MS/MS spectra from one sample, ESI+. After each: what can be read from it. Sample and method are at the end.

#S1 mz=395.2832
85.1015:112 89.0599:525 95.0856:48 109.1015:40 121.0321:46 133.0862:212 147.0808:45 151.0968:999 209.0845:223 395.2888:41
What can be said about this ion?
Small ions: 151.0968 C6H15O4+, 89.0599 C4H9O2+, 85.1015 C6H13+. Tentative formulas, best first: C20H43O5S+ (score 0.37, explains 97%). Eluted at 9.4 min.

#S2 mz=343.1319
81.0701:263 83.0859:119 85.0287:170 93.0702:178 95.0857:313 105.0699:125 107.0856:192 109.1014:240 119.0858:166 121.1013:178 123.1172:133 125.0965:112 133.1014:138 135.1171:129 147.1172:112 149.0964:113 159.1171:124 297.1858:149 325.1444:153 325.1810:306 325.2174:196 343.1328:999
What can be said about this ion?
Small ions: 159.1171 C12H15+, 149.0964 C10H13O+, 147.1172 C11H15+, 135.1171 C10H15+, 125.0965 C8H13O+, 123.1172 C9H15+, 121.1013 C9H13+, 119.0858 C9H11+, 109.1014 C8H13+, 107.0856 C8H11+, 105.0699 C8H9+, 95.0857 C7H11+, 93.0702 C7H9+, 85.0287 C4H5O2+, 83.0859 C6H11+, 81.0701 C6H9+. Eluted at 9.4 min.

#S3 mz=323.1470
81.0702:136[C6H9+] 93.0700:89[C7H9+] 95.0857:152[C7H11+] 105.0702:76[C8H9+] 107.0858:105[C8H11+] 109.1014:103[C8H13+] 115.0755:109[C6H11O2+] 116.0790:60 119.0859:85[C9H11+] 121.1015:104[C9H13+] 123.1172:63[C9H15+] 133.1015:88 135.1170:91[C10H15+] 147.1173:84[C11H15+] 149.1330:63[C11H17+] 251.1260:181[C12H20NaO4+ (loss of C3H4O2)] 259.2060:53 273.1853:55 287.2007:82 305.1750:66 305.2117:67 323.1469:999[C15H24NaO6+ (precursor)]
Best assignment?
Best ion formula, uncertain: C15H24NaO6+. Estimated probability 0.81. Eluted at 9.4 min.

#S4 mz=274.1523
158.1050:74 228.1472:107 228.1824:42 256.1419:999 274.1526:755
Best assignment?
Ion formula C17H21O3+; adduct and structure open. The selected precursor is its M+1 isotope peak. Eluted at 9.4 min.

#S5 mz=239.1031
94.0652:92[C6H8N+] 123.0442:42[C7H7O2+] 135.0442:48[C8H7O2+] 138.0551:73[C7H8NO2+] 163.0506:162[C8H7N2O2+ (loss of C3H8O2)] 163.0753:141[C10H11O2+ (loss of CH4N2O2)] 165.0661:178[C8H9N2O2+ (loss of C3H6O2)] 177.0660:544[C9H9N2O2+ (loss of C2H6O2)] 179.1068:82 191.0816:276[C10H11N2O2+ (loss of CH4O2)] 192.0894:45 193.0610:377[C9H9N2O3+ (loss of C2H6O)] 205.0974:999 221.0924:867[C11H13N2O3+ (loss of H2O)] 239.1033:374[C11H15N2O4+ (precursor)]
Identity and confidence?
Ion C11H15N2O4+, likely [M+H]+ of C11H14N2O4; structure open. Estimated probability 0.85. Eluted at 9.5 min.

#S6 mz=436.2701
95.0856:58[C7H11+] 107.0856:43[C8H11+] 109.1013:42[C8H13+] 121.1013:108[C9H13+] 147.1170:59[C11H15+] 173.1326:55[C13H17+] 175.1483:42[C13H19+] 193.1224:47[C12H17O2+] 219.1383:49[C14H19O2+] 273.1489:65[C17H21O3+] 281.2267:138[C21H29+] 309.2217:216[C22H29O+] 327.2324:601[C22H31O2+] 337.2167:94[C23H29O2+ (loss of CH9NO4)] 355.2274:999[C23H31O3+ (loss of CH7NO3)] 373.2379:500[C23H33O4+ (loss of CH5NO2)] 383.2222:66[C24H31O4+ (loss of 2 H2O + NH3)] 401.2329:827[C24H33O5+ (loss of H2O + NH3)] 419.2434:89[C24H35O6+ (loss of NH3)]
Which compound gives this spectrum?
[M+NH4]+ of C24H34O6; a weak lead is CC(C)C1=CC23CCC4C(C)(C(=O)O)CCCC4(C)C2CC1C(C(=O)O)C3C(=O)O or something close to it. Estimated probability 0.51. Eluted at 9.5 min.
Possible structures for C24H34O6 [M+NH4]+ (probability): CC(C)C1=CC23CCC4C(C)(C(=O)O)CCCC4(C)C2CC1C(C(=O)O)C3C(=O)O: 0.36; CC(C)C1=CC23CCC4C(C)(C(=O)O)CCCC4(C)C2CC1C(OC=O)C3C(=O)O: 0.06; CC(C)C12C=C3C(CC4C(C)(C(=O)O)CCCC4(C)C3CC1)C(C(=O)O)C2C(=O)O: 0.04; not listed: 0.54

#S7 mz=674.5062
99.0806:70[C6H11O+] 101.0963:54[C6H13O+] 115.0756:189[C6H11O2+] 117.0912:999[C6H13O2+] 175.1332:407[C9H19O3+] 233.1752:138[C12H25O4+]
Identity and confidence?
[M+NH4]+ of C33H68O12, probably PPG (11), CC(O)COC(C)COC(C)COC(C)COC(C)COC(C)COC(C)COC(C)COC(C)COC(C)COC(C)CO. Class: Organooxygen compounds. Estimated probability 0.71. Eluted at 9.5 min.
Possible structures for C33H68O12 [M+NH4]+ (probability): PPG (11), CC(O)COC(C)COC(C)COC(C)COC(C)COC(C)COC(C)COC(C)COC(C)COC(C)COC(C)CO: 0.71; not listed: 0.29

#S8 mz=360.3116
88.0759:443[C4H10NO+] 91.0544:57[C7H7+] 106.0865:999[C4H12NO2+] 227.2204:43 281.2480:101[C18H33O2+ (loss of C2H9NO2)] 342.3010:348[C20H40NO3+ (loss of H2O)] 360.3116:76[C20H42NO4+ (precursor)]
What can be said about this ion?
[M+H]+ of C20H41NO4; a weak lead is 16-hydroxy-N,N-bis(2-hydroxyethyl)hexadecanamide, O=C(CCCCCCCCCCCCCCCO)N(CCO)CCO or something close to it. Class: Fatty Acyls. Estimated probability 0.52. Eluted at 9.5 min.
Possible structures for C20H41NO4 [M+H]+ (probability): 16-hydroxy-N,N-bis(2-hydroxyethyl)hexadecanamide, O=C(CCCCCCCCCCCCCCCO)N(CCO)CCO: 0.52; not listed: 0.48

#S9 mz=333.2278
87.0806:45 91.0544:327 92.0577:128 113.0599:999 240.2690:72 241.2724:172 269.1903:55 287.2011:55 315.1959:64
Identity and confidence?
Small ions: 113.0599 C6H9O2+, 91.0544 C7H7+. Tentative formulas, best first: C17H33O6+ (score 0.16, explains 62%). Eluted at 9.5 min.

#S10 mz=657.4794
97.0650:47[C6H9O+] 99.0806:79[C6H11O+] 101.0963:59[C6H13O+] 115.0756:258[C6H11O2+] 117.0912:999[C6H13O2+] 157.1226:48[C9H17O2+] 175.1332:338[C9H19O3+] 233.1752:88[C12H25O4+]
Annotation?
[M+H]+ of C33H68O12, probably PPG (11), CC(O)COC(C)COC(C)COC(C)COC(C)COC(C)COC(C)COC(C)COC(C)COC(C)COC(C)CO. Estimated probability 0.89. Eluted at 9.6 min.
Possible structures for C33H68O12 [M+H]+ (probability): PPG (11), CC(O)COC(C)COC(C)COC(C)COC(C)COC(C)COC(C)COC(C)COC(C)COC(C)COC(C)CO: 0.89; not listed: 0.11

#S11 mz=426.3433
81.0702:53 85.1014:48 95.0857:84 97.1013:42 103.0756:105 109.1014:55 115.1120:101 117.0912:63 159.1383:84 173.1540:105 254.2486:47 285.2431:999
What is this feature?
Ion C21H48NO7+, likely [M+NH4]+ of C21H44O7; structure open. Much of the strong signal is not assigned to this ion. Eluted at 9.6 min.

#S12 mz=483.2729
81.0702:125[C6H9+] 83.0859:111[C6H11+] 89.0599:132[C4H9O2+] 93.0702:63[C7H9+] 95.0857:126[C7H11+] 97.1014:86[C7H13+] 107.0857:57[C8H11+] 109.1014:54[C8H13+] 117.0912:68[C6H13O2+] 121.1014:94[C9H13+] 133.0862:65 135.1170:82[C10H15+] 311.2588:999[C19H35O3+]
What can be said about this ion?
Ion C22H44O9P+, likely [M+H]+ of C22H43O9P; structure open. Estimated probability 0.92. Eluted at 9.6 min.

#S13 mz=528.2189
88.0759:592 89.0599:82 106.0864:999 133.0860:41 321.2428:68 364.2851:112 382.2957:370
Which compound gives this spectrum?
Small ions: 106.0864 C4H12NO2+, 89.0599 C4H9O2+, 88.0759 C4H10NO+. Eluted at 9.6 min.

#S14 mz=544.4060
87.0443:69[C4H7O2+] 89.0599:999[C4H9O2+] 113.1327:43[C8H17+] 117.0912:67[C6H13O2+] 133.0861:526 157.1589:47[C10H21O+] 177.1124:172[C8H17O4+] 201.1852:99[C12H25O2+] 245.2116:65[C14H29O3+] 527.3796:61[C26H55O10+ (loss of NH3)]
Which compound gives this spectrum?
Tentatively CCCCCCCCOCCOCCOCCOCCOCCOCCOCCOCCOCCO (C26H54O10, [M+NH4]+). Class: Organooxygen compounds. Estimated probability 0.65. Eluted at 9.6 min.
Possible structures for C26H54O10 [M+NH4]+ (probability): CCCCCCCCOCCOCCOCCOCCOCCOCCOCCOCCOCCO: 0.65; CCCCC(CC)COCCOCCOCCOCCOCCOCCOCCOCCOCCO: 0.04; not listed: 0.31

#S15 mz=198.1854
81.0701:50[C6H9+] 82.0733:39 83.0859:45[C6H11+] 86.0602:33[C4H8NO+] 91.0544:58[C7H7+] 95.0856:41[C7H11+] 96.0891:29 97.0647:40[C6H9O+] 100.0759:39[C5H10NO+ (loss of C7H14)] 107.0858:30[C8H11+ (loss of C4H13NO)] 110.1048:31 111.1170:41[C8H15+ (loss of C4H9NO)] 114.0916:215[C6H12NO+ (loss of C6H12)] 128.1071:140[C7H14NO+ (loss of C5H10)] 135.1169:47[C10H15+ (loss of C2H9NO)] 138.1361:101 142.1228:100[C8H16NO+ (loss of C4H8)] 152.1069:31 156.1385:27[C9H18NO+ (loss of C3H6)] 162.1356:28 166.0865:29 198.1855:999[C12H24NO+ (precursor)]
Best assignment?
Tentatively the lipid FA 10:1 amide of dimethylamine (C12H23NO, [M+H]+). Estimated probability 0.53. Eluted at 9.6 min.

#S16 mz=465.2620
79.0545:61[C6H7+] 81.0702:363[C6H9+] 83.0858:111[C6H11+] 93.0700:70[C7H9+] 95.0857:129[C7H11+] 97.0650:162[C6H9O+] 97.1014:73[C7H13+] 98.9843:105[H4O4P+] 99.0806:470[C6H11O+] 101.0962:95[C6H13O+] 107.0857:77[C8H11+] 109.1014:69[C8H13+] 115.0756:616[C6H11O2+] 117.0912:207[C6H13O2+] 121.1013:135[C9H13+] 135.1170:130[C10H15+] 155.0107:340[C3H8O5P+] 157.1227:999[C9H17O2+] 175.1332:54[C9H19O3+] 311.2586:671[C19H35O3+] 385.2929:273 447.2538:89
What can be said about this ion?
Best ion formula, uncertain: C22H42O8P+. This scan alone may not settle the call. Estimated probability 0.79. Eluted at 9.6 min.

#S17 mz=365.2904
77.0059:131 81.0701:71[C6H9+] 87.0443:214[C4H7O2+] 89.0599:442[C4H9O2+] 95.0858:65[C7H11+] 97.1014:68[C7H13+] 101.0962:51[C6H13O+] 103.0391:999[C4H7O3+] 103.0755:656[C5H11O2+] 107.0704:91[C4H11O3+] 109.1013:55[C8H13+] 115.1119:535[C7H15O+] 117.0912:436[C6H13O2+] 119.0857:53[C9H11+] 121.0862:123[C5H13O3+] 131.0706:108[C6H11O3+] 133.0861:156 147.0653:61[C6H11O4+] 147.1020:59[C7H15O3+] 173.1539:618[C10H21O2+] 207.1226:76[C9H19O5+] 301.2169:52
Which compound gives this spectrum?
Ion C19H41O6+, likely [M+H]+ of C19H40O6; structure open. Estimated probability 0.85. Eluted at 9.6 min.
Possible structures for C19H40O6 [M+H]+ (probability): 5,8,11,14-tetramethyl-4,7,10,13,16-pentaoxaicosan-2-ol, CCCCOCC(C)OCC(C)OCC(C)OCC(C)OCC(C)O: 0.38; 6-[2-(5,6-dihydroxyhexoxy)heptoxy]hexane-1,2-diol, CCCCCC(COCCCCC(O)CO)OCCCCC(O)CO: 0.05; CCCCOC(C)COC(C)COC(C)COC(C)COC(C)CO: 0.05; not listed: 0.52

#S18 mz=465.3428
81.0701:327[C6H9+] 83.0858:120[C6H11+] 89.0599:337[C4H9O2+] 93.0700:125[C7H9+] 95.0856:210[C7H11+] 97.0649:192[C6H9O+] 99.0806:505[C6H11O+] 101.0963:116[C6H13O+] 107.0856:196[C8H11+] 109.1012:136[C8H13+] 115.0755:527[C6H11O2+] 117.0911:214[C6H13O2+] 121.1013:165[C9H13+] 133.0861:248 135.1169:419[C10H15+] 136.1203:263 151.0967:118[C6H15O4+] 157.1226:999[C9H17O2+] 239.1493:312[C10H23O6+] 240.1526:226 311.2588:153 385.2930:522
Identity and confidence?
Best ion formula, uncertain: C24H49O8+. Estimated probability 0.53. Eluted at 9.7 min.

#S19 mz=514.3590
87.0442:161[C4H7O2+] 89.0599:588[C4H9O2+] 103.0391:999[C4H7O3+] 103.0755:161[C5H11O2+] 113.1326:45[C8H17+] 117.0911:69[C6H13O2+] 131.0704:68[C6H11O3+] 133.0861:200 147.0654:107[C6H11O4+] 147.1019:78[C7H15O3+] 157.1590:51[C10H21O+] 177.1126:102[C8H17O4+] 198.1853:45[C12H24NO+] 201.1850:127[C12H25O2+] 235.1176:54[C10H19O6+] 245.2113:64[C14H29O3+] 497.3300:41
What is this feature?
Tentatively CCCCCCCCOCCOCCOCCOCCOCCOCCOCCOCC(=O)O (C24H48O10, [M+NH4]+). Estimated probability 0.51. Eluted at 9.7 min.
Possible structures for C24H48O10 [M+NH4]+ (probability): CCCCCCCCOCCOCCOCCOCCOCCOCCOCCOCC(=O)O: 0.51; not listed: 0.49

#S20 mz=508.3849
83.0857:137[C6H11+] 89.0598:509[C4H9O2+] 93.0700:150[C7H9+] 95.0856:142[C7H11+] 107.0856:288[C8H11+] 109.1013:118[C8H13+] 119.0857:60[C9H11+] 121.1013:241[C9H13+] 133.0860:320 135.1169:999[C10H15+] 149.1326:107[C11H17+] 151.0966:218[C6H15O4+] 153.1276:63[C10H17O+] 177.1123:77[C8H17O4+] 191.1796:338[C14H23+] 195.1229:346[C8H19O5+] 283.1755:239[C12H27O7+]
Identity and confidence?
Ion C26H54NO8+, likely [M+NH4]+ of C26H50O8; structure open. Estimated probability 0.77. Eluted at 9.7 min.

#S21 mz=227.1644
79.0544:311[C6H7+] 81.0701:182[C6H9+] 83.0857:113[C6H11+] 93.0700:597[C7H9+] 95.0856:283[C7H11+] 97.0649:270[C6H9O+] 107.0856:415[C8H11+] 109.1013:273[C8H13+] 111.0805:133[C7H11O+] 121.1012:244[C9H13+] 133.1013:168 135.1169:999[C10H15+ (loss of C3H8O3)] 139.0754:124[C8H11O2+ (loss of C5H12O)] 149.1326:923[C11H17+ (loss of C2H6O3)] 151.1118:253[C10H15O+ (loss of C3H8O2)] 151.1482:204[C11H19+ (loss of C2H4O3)] 153.1275:751[C10H17O+ (loss of C3H6O2)] 177.1275:314[C12H17O+ (loss of CH6O2)] 186.1852:110 191.1794:158 195.1380:146[C12H19O2+ (loss of CH4O)] 209.1536:185[C13H21O2+ (loss of H2O)]
What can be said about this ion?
[M+H]+ of C13H22O3; a weak lead is Methyl dihydrojasmonate, CCCCCC1C(=O)CCC1CC(=O)OC or something close to it. Estimated probability 0.50. Eluted at 9.7 min.
Possible structures for C13H22O3 [M+H]+ (probability): Methyl dihydrojasmonate, CCCCCC1C(=O)CCC1CC(=O)OC: 0.44; not listed: 0.56

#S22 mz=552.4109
83.0858:141[C6H11+] 89.0599:752[C4H9O2+] 93.0700:169[C7H9+] 95.0857:152[C7H11+] 107.0856:271[C8H11+] 109.1013:129[C8H13+] 119.0856:72[C9H11+] 121.1014:255[C9H13+] 133.0860:554 135.1170:999[C10H15+] 149.1326:116[C11H17+] 151.0965:78[C6H15O4+] 153.1275:77[C10H17O+] 177.1124:171[C8H17O4+] 191.1796:294[C14H23+] 195.1229:309[C8H19O5+] 239.1494:217[C10H23O6+] 283.1755:240[C12H27O7+] 327.2017:227[C14H31O8+]
Identity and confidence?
Best ion formula, uncertain: C28H58NO9+. Estimated probability 0.64. Eluted at 9.7 min.

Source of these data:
Source given for the study: environmental samples
Mass spectrometer: Q Exactive
Run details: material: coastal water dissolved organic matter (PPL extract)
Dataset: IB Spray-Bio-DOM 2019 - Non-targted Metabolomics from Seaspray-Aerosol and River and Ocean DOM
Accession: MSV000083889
